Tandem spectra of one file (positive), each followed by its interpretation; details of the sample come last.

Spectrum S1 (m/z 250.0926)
57.033/3 60.044/6(C2H6NO+ loss of C7H10O6) 68.049/11(C4H6N+ loss of C5H10O7) 70.065/19(C4H8N+ loss of C5H8O7) 84.044/17(C4H6NO+ loss of C5H10O6) 85.028/13(C4H5O2+ loss of C5H11NO5) 98.060/74(C5H8NO+ loss of C4H8O6) 102.055/9(C4H8NO2+ loss of C5H8O5) 114.055/14(C5H8NO2+ loss of C4H8O5) 120.065/12(C4H10NO3+ loss of C5H6O4) 126.055/100(C6H8NO2+ loss of C3H8O5) 142.050/4 158.081/6(C7H12NO3+ loss of C2H4O4) 160.061/4(C6H10NO4+ loss of C3H6O3) 172.061/24(C7H10NO4+ loss of C2H6O3) 175.106/6 186.077/13(C8H12NO4+ loss of CH2O2 + H2O) 204.087/19(C8H14NO5+ loss of CH2O2) 220.128/6
ID: [M+H]+ of C9H15NO7; a weak lead is CC(O)C(NC(CCC(=O)O)C(=O)O)C(=O)O or something close to it. Confidence 0.58. tR 82 s.
Structure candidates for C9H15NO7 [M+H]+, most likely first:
  CC(O)C(NC(CCC(=O)O)C(=O)O)C(=O)O: 0.17
  COC(=O)C(O)CNC(CCC(=O)O)C(=O)O (in silico): 0.04
  none of these: 0.79

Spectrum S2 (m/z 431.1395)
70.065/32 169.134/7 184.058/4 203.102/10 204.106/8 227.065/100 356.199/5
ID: Fragments with one fitting formula: 169.134 C9H17N2O+, 70.065 C4H8N+. Often a marker: 70.065 (proline immonium); isomers are possible. No formula scored well. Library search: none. tR 86 s.

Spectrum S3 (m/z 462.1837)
84.044/34(C4H6NO+) 124.076/23(C7H10NO+) 127.050/6(C5H7N2O2+) 130.050/6(C5H8NO3+) 142.050/9(C6H8NO3+) 152.071/7(C8H10NO2+) 155.045/27(C6H7N2O3+) 161.092/15(C6H13N2O3+) 169.097/5(C8H13N2O2+) 193.060/7(C9H9N2O3+) 195.077/5(C9H11N2O3+) 211.072/6(C9H11N2O4+) 212.103/8(C9H14N3O3+) 227.103/100(C10H15N2O4+) 239.066/15(C10H11N2O5+) 240.098/10(C10H14N3O4+) 241.082/9(C10H13N2O5+) 257.077/13(C10H13N2O6+) 259.093/4 284.088/9(C11H14N3O6+ loss of C6H14N2O4) 285.072/4(C11H13N2O7+ loss of C6H15N3O3) 296.125/8 302.098/8(C11H16N3O7+ loss of C6H12N2O3) 315.129/8 324.119/14(C14H18N3O6+ loss of C3H10N2O4) 326.135/5(C14H20N3O6+ loss of C3H8N2O4) 342.130/14(C14H20N3O7+ loss of C3H8N2O3) 344.145/9(C14H22N3O7+ loss of C3H6N2O3)
ID: Ion formula probably C17H28N5O10+. Confidence 0.61. tR 97 s.

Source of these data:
Species: Escherichia coli
Instrument: Orbitrap ID-X
Study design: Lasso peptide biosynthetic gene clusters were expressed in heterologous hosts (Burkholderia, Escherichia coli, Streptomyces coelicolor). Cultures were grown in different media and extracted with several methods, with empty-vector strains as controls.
Method: Orbitrap ID-X LC-MS/MS
Medium: M20
Extract: methanol pellet extraction
Title: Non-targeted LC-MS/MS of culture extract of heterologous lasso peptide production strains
